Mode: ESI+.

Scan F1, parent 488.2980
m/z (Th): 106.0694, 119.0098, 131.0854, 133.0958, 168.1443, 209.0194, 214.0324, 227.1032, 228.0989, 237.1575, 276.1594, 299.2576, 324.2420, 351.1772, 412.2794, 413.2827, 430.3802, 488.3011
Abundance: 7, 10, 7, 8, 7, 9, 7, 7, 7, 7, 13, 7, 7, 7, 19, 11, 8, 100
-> Tentative composition C26H43NNaO6+. Estimated probability 0.63. Eluted at 290 s.
Peak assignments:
- 119.0098 = C5H4NaO2+
- 131.0854 = C10H11+
- 214.0324 = C6H9NNaO6+
- 227.1032 = C13H16NaO2+
- 228.0989 = C12H15NNaO2+
- 276.1594 = C16H22NO3+
- 299.2576 = C18H35O3+ (loss of C8H8NNaO3)
- 324.2420 = C21H33NaO+•
- 351.1772 = C17H28NaO6+ (loss of C9H15N)
- 488.3011 = precursor

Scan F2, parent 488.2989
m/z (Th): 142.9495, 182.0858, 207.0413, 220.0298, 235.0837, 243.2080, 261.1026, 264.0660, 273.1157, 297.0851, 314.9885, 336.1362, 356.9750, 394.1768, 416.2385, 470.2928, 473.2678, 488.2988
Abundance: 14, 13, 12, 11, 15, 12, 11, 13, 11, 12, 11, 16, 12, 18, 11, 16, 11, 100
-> Tentative composition C26H43NNaO6+. A better scan would help confirm this. Eluted at 292 s.

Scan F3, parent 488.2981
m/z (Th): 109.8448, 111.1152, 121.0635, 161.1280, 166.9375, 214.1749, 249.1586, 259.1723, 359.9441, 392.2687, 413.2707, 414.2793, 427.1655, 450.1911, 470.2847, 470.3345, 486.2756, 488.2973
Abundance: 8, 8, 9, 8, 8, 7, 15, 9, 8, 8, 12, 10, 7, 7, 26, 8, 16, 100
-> Tentative composition C26H43NNaO6+. Eluted at 300 s.

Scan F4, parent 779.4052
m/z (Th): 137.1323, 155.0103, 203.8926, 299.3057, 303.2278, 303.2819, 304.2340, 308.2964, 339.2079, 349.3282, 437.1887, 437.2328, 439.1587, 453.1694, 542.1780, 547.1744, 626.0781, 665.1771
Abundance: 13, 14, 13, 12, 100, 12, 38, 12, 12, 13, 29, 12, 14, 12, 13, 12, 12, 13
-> By mass alone: 137.1323 C10H17+. No formula scored well. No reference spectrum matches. Eluted at 356 s.

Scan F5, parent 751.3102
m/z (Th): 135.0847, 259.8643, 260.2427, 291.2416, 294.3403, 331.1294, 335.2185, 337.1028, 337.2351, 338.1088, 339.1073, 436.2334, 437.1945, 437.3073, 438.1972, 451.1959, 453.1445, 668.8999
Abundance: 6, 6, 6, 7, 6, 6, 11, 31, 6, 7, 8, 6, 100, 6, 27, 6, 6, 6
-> No formula scored well. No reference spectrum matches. Eluted at 384 s.

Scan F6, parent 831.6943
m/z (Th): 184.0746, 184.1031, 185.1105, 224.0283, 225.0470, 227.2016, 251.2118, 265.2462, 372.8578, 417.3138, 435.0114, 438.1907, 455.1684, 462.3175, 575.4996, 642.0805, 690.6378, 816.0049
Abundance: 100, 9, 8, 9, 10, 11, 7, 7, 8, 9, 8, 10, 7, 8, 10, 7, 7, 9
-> Tentative composition C47H96N2O7P+. Eluted at 389 s.
Peak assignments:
- 184.0746 = C12H10NO+
- 227.2016 = C14H27O2+
- 690.6378 = C44H84NO4+ (loss of C3H12NO3P)

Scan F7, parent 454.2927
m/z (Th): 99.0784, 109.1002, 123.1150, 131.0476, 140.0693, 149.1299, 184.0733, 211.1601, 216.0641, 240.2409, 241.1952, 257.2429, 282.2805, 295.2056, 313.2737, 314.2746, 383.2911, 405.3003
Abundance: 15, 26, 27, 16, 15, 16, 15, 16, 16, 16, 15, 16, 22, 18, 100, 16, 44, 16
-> Tentative composition C21H45NO7P+. Eluted at 397 s.

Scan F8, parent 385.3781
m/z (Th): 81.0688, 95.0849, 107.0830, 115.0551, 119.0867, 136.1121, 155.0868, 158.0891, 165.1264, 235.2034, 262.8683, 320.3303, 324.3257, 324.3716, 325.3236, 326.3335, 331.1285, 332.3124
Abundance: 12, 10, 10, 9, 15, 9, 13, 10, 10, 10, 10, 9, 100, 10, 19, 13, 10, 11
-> By mass alone: 136.1121 C9H14N+, 115.0551 C9H7+, 95.0849 C7H11+. Tentative formulas, best first: C23H49N2O2+, score 0.20. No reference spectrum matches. Eluted at 471 s.

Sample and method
Study organism: Pseudomonas aeruginosa group
Acquired on: maXis
Study design: Sputum samples from people with cystic fibrosis, healthy controls and a control group were grown in artificial media mimicking the CF lung at different pH values. The design tests how medium pH affects the metabolome of the resulting cultures. Raw sputum samples are also included.
This injection: material: sputum culture in artificial CF medium; setting: pH 6.5; health: cystic fibrosis
Title: WinCF pH Experiments
MassIVE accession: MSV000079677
